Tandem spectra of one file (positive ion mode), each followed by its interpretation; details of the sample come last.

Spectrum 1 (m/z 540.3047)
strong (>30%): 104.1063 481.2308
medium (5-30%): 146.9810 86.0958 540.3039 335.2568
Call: C26H48NNaO7P+; most likely C26H48NO7P as [M+Na]+. No structure assigned. Elutes at 777 s.
Peak formulas, by exact mass: 86.0958: C5H12N+ | 104.1063: C5H14NO+ | 146.9810: C2H5NaO4P+ | 540.3039: precursor

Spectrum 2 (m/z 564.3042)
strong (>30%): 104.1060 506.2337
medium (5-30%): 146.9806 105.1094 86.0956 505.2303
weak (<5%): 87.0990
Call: Tentatively the lipid LPC 20:5 (C28H48NO7P, [M+Na]+). Elutes at 776 s.
Peak formulas, by exact mass: 86.0956: C5H12N+ | 104.1060: C5H14NO+ | 146.9806: C2H5NaO4P+ | 505.2303: C25H39NaO7P+

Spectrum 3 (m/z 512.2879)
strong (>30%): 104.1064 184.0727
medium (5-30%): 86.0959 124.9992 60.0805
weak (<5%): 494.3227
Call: Small ions: 104.1064 C5H14NO+, 86.0959 C5H12N+, 60.0805 C3H10N+. Commonly read as 104.1064 (choline), though other structures fit. Formula: undetermined. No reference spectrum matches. Elutes at 779 s.

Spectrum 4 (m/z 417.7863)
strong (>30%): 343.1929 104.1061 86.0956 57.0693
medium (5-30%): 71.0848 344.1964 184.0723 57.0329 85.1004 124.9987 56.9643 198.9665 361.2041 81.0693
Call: Small ions: 104.1061 C5H14NO+, 86.0956 C5H12N+, 85.1004 C6H13+, 81.0693 C6H9+, 71.0848 C5H11+, 57.0693 C4H9+, 57.0329 C3H5O+. Commonly read as 104.1061 (choline), though other structures fit. Formula: undetermined. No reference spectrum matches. Elutes at 775 s.

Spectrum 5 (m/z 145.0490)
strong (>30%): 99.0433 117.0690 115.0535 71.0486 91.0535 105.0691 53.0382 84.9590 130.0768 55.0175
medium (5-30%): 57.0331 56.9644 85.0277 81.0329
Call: The ion is C6H9O4+. Elutes at 771 s.

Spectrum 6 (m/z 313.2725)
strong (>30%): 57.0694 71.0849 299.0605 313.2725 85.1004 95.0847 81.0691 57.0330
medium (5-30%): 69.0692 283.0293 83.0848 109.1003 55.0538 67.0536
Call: Tentatively the lipid MG 16:0 (C19H38O4, [M+H-H2O]+). Elutes at 779 s.
Peak formulas, by exact mass: 55.0538: C4H7+ | 57.0330: C3H5O+ | 57.0694: C4H9+ | 67.0536: C5H7+ | 69.0692: C5H9+ | 71.0849: C5H11+ | 81.0691: C6H9+ | 83.0848: C6H11+ | 85.1004: C6H13+ | 95.0847: C7H11+ | 109.1003: C8H13+ | 313.2725: precursor

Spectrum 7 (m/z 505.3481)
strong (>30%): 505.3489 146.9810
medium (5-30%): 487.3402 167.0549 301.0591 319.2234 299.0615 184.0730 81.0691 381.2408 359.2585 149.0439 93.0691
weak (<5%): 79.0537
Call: Small ions: 167.0549 C6H7N4O2+, 93.0691 C7H9+, 81.0691 C6H9+, 79.0537 C6H7+. Formula: undetermined. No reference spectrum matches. Elutes at 771 s.

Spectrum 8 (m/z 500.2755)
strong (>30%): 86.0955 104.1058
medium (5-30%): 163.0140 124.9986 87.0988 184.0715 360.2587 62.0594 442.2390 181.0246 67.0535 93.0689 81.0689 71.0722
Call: Probably LPE 20:5, C25H42NO7P, as [M+H]+. This scan alone may not settle the call. Elutes at 777 s.
Peak formulas, by exact mass: 62.0594: C2H8NO+ | 67.0535: C5H7+ | 81.0689: C6H9+ | 86.0955: C5H12N+ | 93.0689: C7H9+ | 104.1058: C5H14NO+ | 124.9986: C2H6O4P+ | 163.0140: C5H8O4P+ | 181.0246: C5H10O5P+ | 184.0715: C5H15NO4P+

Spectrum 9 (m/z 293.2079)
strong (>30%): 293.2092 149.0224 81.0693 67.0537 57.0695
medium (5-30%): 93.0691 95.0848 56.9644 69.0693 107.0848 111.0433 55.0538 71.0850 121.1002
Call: Small ions: 95.0848 C7H11+, 93.0691 C7H9+, 81.0693 C6H9+, 71.0850 C5H11+, 69.0693 C5H9+, 67.0537 C5H7+, 57.0695 C4H9+, 55.0538 C4H7+. Candidate ion formulas, none certain: C16H30NaO3+ (score 0.15, explains 94%). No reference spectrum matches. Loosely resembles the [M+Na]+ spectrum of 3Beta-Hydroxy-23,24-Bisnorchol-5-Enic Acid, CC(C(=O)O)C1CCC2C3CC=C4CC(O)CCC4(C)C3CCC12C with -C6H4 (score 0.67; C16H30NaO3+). Elutes at 773 s.

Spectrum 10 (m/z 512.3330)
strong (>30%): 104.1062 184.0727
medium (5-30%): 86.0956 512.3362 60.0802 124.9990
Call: Tentatively the lipid LPC 16:0;O (C24H50NO8P, [M+H]+). Elutes at 777 s.
Peak formulas, by exact mass: 60.0802: C3H10N+ | 86.0956: C5H12N+ | 104.1062: C5H14NO+ | 124.9990: C2H6O4P+ | 184.0727: C5H15NO4P+ | 512.3362: precursor

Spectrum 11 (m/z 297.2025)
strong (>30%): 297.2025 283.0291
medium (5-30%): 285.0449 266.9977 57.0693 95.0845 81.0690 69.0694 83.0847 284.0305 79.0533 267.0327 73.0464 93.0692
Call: C15H30NaO4+; most likely C15H30O4 as [M+Na]+. No structure assigned. Elutes at 776 s.

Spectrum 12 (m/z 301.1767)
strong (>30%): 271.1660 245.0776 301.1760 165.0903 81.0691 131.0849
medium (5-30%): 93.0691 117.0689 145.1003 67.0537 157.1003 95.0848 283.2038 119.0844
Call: Tentative composition C17H26NaO3+. This ion alone may not settle the call. Elutes at 772 s.
Peak formulas, by exact mass: 67.0537: C5H7+ | 81.0691: C6H9+ | 93.0691: C7H9+ | 95.0848: C7H11+ | 117.0689: C9H9+ | 119.0844: C9H11+ | 131.0849: C10H11+ | 145.1003: C11H13+ | 157.1003: C12H13+ | 165.0903: C10H13O2+ | 301.1760: precursor

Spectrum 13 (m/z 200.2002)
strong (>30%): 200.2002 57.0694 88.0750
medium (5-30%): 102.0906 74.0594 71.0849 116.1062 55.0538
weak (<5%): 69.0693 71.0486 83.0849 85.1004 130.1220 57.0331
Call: [M+H]+ of C12H25NO; probably Dodecanamide, CCCCCCCCCCCC(N)=O or a near isomer. Elutes at 773 s.
Peak formulas, by exact mass: 55.0538: C4H7+ | 57.0331: C3H5O+ | 57.0694: C4H9+ | 69.0693: C5H9+ | 71.0486: C4H7O+ | 71.0849: C5H11+ | 74.0594: C3H8NO+ | 83.0849: C6H11+ | 85.1004: C6H13+ | 88.0750: C4H10NO+ | 102.0906: C5H12NO+ | 116.1062: C6H14NO+ | 130.1220: C7H16NO+ | 200.2002: precursor
Ranked candidates for C12H25NO [M+H]+: Dodecanamide, CCCCCCCCCCCC(N)=O, p=76% | other, p=24%

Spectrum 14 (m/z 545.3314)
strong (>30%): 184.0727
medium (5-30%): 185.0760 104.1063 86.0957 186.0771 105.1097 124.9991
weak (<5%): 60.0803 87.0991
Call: Small ions: 104.1063 C5H14NO+, 86.0957 C5H12N+. Commonly read as 104.1063 (choline), though other structures fit. Candidate ion formulas, none certain: C29H45N4O6+ (score 0.45, explains 75%). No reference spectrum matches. Elutes at 777 s.

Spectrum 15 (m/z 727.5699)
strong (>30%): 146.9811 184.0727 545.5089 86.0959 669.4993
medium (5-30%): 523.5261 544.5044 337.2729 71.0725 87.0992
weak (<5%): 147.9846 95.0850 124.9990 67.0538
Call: The ion is C39H81N2NaO6P+. Class: Sphingolipids. Elutes at 774 s.
Peak formulas, by exact mass: 67.0538: C5H7+ | 86.0959: C5H12N+ | 95.0850: C7H11+ | 146.9811: C2H5NaO4P+ | 544.5044: C36H66NO2+

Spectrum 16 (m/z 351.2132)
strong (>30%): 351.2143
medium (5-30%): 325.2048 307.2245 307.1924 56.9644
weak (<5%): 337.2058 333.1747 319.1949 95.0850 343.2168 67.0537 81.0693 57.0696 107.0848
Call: Small ions: 107.0848 C8H11+, 95.0850 C7H11+, 81.0693 C6H9+, 67.0537 C5H7+, 57.0696 C4H9+. Formula: undetermined. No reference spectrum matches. Elutes at 774 s.

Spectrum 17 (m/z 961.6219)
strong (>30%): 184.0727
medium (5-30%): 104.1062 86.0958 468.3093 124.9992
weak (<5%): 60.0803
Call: Small ions: 104.1062 C5H14NO+, 86.0958 C5H12N+. Commonly read as 104.1062 (choline), though other structures fit. Formula: undetermined. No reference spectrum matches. Elutes at 778 s.

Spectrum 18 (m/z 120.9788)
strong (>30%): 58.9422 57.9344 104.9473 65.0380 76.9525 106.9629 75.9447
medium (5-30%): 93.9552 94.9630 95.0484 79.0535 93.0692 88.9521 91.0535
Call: Reads as inorganic or metal-containing ion. Elutes at 775 s.

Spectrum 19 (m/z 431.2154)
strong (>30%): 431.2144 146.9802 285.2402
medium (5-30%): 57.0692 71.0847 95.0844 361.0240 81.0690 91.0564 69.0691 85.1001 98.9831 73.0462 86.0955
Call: Small ions: 95.0844 C7H11+, 86.0955 C5H12N+, 85.1001 C6H13+, 81.0690 C6H9+, 71.0847 C5H11+, 69.0691 C5H9+, 57.0692 C4H9+. Candidate ion formulas, none certain: C19H37NaO7P+ (score 0.33, explains 79%). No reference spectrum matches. Elutes at 778 s.

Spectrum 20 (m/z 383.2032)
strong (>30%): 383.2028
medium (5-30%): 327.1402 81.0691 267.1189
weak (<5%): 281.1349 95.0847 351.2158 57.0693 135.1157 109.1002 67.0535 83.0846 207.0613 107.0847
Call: Tentative composition C18H32NaO7+. This scan alone may not settle the call. Elutes at 771 s.
Peak formulas, by exact mass: 57.0693: C4H9+ | 67.0535: C5H7+ | 81.0691: C6H9+ | 83.0846: C6H11+ | 95.0847: C7H11+ | 107.0847: C8H11+ | 109.1002: C8H13+ | 135.1157: C10H15+ | 207.0613: C9H12NaO4+ | 267.1189: C12H20NaO5+ | 281.1349: C13H22NaO5+ | 383.2028: precursor

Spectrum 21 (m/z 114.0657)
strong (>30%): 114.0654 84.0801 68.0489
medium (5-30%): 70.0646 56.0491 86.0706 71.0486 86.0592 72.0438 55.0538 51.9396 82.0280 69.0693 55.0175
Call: C4H8N3O+; most likely C4H7N3O as [M+H]+. No structure assigned. Elutes at 775 s.

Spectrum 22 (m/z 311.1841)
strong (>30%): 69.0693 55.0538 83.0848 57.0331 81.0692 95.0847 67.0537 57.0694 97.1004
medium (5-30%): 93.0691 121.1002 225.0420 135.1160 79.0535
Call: Tentative composition C17H27O5+. Elutes at 776 s.
Peak formulas, by exact mass: 55.0538: C4H7+ | 57.0331: C3H5O+ | 57.0694: C4H9+ | 67.0537: C5H7+ | 69.0693: C5H9+ | 79.0535: C6H7+ | 81.0692: C6H9+ | 83.0848: C6H11+ | 93.0691: C7H9+ | 95.0847: C7H11+ | 97.1004: C7H13+ | 121.1002: C9H13+ | 135.1160: C10H15+

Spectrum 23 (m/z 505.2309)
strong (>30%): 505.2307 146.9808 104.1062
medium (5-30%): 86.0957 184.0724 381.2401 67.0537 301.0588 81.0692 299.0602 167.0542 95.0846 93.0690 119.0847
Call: Small ions: 119.0847 C9H11+, 104.1062 C5H14NO+, 95.0846 C7H11+, 93.0690 C7H9+, 86.0957 C5H12N+, 81.0692 C6H9+, 67.0537 C5H7+. Commonly read as 104.1062 (choline), though other structures fit. Formula: undetermined. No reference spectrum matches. Elutes at 777 s.

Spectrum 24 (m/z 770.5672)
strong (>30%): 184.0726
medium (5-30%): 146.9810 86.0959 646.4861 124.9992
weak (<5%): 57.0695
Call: Tentative composition C43H81NO8P+. Elutes at 772 s.
Peak formulas, by exact mass: 86.0959: C5H12N+ | 124.9992: C2H6O4P+ | 184.0726: C5H15NO4P+

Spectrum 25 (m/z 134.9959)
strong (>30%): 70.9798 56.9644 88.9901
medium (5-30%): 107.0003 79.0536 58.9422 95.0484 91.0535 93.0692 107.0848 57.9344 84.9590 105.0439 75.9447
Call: Likely calcium adduct ion: CaC2H7O4+. Elutes at 775 s.

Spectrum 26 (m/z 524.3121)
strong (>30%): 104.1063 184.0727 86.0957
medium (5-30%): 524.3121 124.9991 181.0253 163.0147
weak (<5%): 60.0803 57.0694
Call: Tentative composition C28H47NO6P+. Class: Glycerophospholipids. Elutes at 777 s.
Peak formulas, by exact mass: 60.0803: C3H10N+ | 86.0957: C5H12N+ | 104.1063: C5H14NO+ | 124.9991: C2H6O4P+ | 163.0147: C5H8O4P+ | 181.0253: C5H10O5P+ | 184.0727: C5H15NO4P+ | 524.3121: precursor

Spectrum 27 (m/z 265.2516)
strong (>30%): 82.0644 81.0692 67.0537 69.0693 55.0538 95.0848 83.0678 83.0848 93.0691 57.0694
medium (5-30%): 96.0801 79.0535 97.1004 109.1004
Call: The ion is C18H33O+. Elutes at 775 s.
Peak formulas, by exact mass: 55.0538: C4H7+ | 57.0694: C4H9+ | 67.0537: C5H7+ | 69.0693: C5H9+ | 79.0535: C6H7+ | 81.0692: C6H9+ | 83.0848: C6H11+ | 93.0691: C7H9+ | 95.0848: C7H11+ | 97.1004: C7H13+ | 109.1004: C8H13+

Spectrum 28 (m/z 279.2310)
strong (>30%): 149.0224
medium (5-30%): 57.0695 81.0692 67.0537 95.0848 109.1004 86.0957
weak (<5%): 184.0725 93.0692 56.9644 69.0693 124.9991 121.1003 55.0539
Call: The ion is C18H31O2+. Much of the strong signal is not assigned to this ion. Elutes at 773 s.

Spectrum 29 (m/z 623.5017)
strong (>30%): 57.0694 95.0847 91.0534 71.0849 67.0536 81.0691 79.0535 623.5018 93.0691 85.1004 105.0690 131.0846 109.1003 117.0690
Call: Tentative composition C41H67O4+. Elutes at 772 s.
Peak formulas, by exact mass: 57.0694: C4H9+ | 67.0536: C5H7+ | 71.0849: C5H11+ | 79.0535: C6H7+ | 81.0691: C6H9+ | 85.1004: C6H13+ | 91.0534: C7H7+ | 93.0691: C7H9+ | 95.0847: C7H11+ | 105.0690: C8H9+ | 109.1003: C8H13+ | 117.0690: C9H9+ | 131.0846: C10H11+ | 623.5018: precursor

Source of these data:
Organism: Homo sapiens
Mass spectrometer: Orbitrap Fusion Lumos
Extract: cold ethanol protein precipitation
Group: suite 1 material C
Material: plasma (NIST RM 8231 suite)
Method: C18 HSS T3, positive mode
Title: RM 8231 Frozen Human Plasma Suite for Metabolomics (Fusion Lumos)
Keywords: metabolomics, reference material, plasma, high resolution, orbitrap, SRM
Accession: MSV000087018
